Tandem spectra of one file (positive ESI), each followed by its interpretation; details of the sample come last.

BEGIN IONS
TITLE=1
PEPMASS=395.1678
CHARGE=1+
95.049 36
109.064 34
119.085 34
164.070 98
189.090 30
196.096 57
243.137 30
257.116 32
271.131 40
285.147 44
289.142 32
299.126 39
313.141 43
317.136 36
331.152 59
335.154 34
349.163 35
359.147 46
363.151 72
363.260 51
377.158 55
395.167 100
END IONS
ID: C20H27O8+; most likely C20H26O8 as [M+H]+. No structure assigned. Estimated probability 0.94. Retention time: 5.8 min.
Fragment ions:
  95.049 = C6H7O+
  109.064 = C7H9O+
  119.085 = C9H11+
  189.090 = C12H13O2+
  243.137 = C16H19O2+
  257.116 = C16H17O3+
  271.131 = C17H19O3+
  285.147 = C18H21O3+
  289.142 = C17H21O4+
  299.126 = C18H19O4+ (C2H8O4 lost)
  313.141 = C19H21O4+ (CH6O4 lost)
  317.136 = C18H21O5+ (C2H6O3 lost)
  331.152 = C19H23O5+ (CH2O2 + H2O lost)
  349.163 = C19H25O6+ (CH2O2 lost)
  359.147 = C20H23O6+ (2 H2O lost)
  377.158 = C20H25O7+ (H2O lost)
  395.167 = C20H27O8+ (precursor)

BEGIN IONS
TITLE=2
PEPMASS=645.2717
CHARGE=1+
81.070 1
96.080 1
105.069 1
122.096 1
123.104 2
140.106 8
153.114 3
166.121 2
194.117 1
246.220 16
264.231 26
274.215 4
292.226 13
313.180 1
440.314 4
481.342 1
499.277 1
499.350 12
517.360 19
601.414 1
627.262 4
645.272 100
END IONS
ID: Precursor loses H2O to 627.262. Fragments with one fitting formula: 166.121 C10H16NO+, 140.106 C8H14NO+, 122.096 C8H12N+, 96.080 C6H10N+. No formula scored well. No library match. Retention time: 6.3 min.

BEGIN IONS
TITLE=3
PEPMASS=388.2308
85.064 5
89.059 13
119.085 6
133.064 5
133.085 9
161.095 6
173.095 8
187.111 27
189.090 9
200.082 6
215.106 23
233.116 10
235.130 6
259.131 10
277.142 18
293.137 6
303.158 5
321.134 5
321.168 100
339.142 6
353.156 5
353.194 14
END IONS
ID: C19H34NO7+; most likely C19H30O7 as [M+NH4]+. No structure assigned. Estimated probability 0.85. Retention time: 6.3 min.
Fragment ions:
  85.064 = C5H9O+
  89.059 = C4H9O2+
  119.085 = C9H11+
  133.064 = C9H9O+
  133.085 = C6H13O3+
  161.095 = C11H13O+
  173.095 = C12H13O+
  187.111 = C13H15O+
  189.090 = C12H13O2+
  259.131 = C16H19O3+
  277.142 = C16H21O4+
  293.137 = C16H21O5+ (C3H13NO2 lost)
  303.158 = C18H23O4+ (CH11NO3 lost)
  321.168 = C18H25O5+ (CH9NO2 lost)
  353.194 = C19H29O6+ (H2O + NH3 lost)

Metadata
Source given for the study: environmental samples
Instrument: Q Exactive
Preparation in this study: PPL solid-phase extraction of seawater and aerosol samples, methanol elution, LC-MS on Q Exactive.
Material: seawater dissolved organic matter
Extract: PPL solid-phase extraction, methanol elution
Time: bloom 3
Project: IIN - MART2018 Sea Spray Aerosol
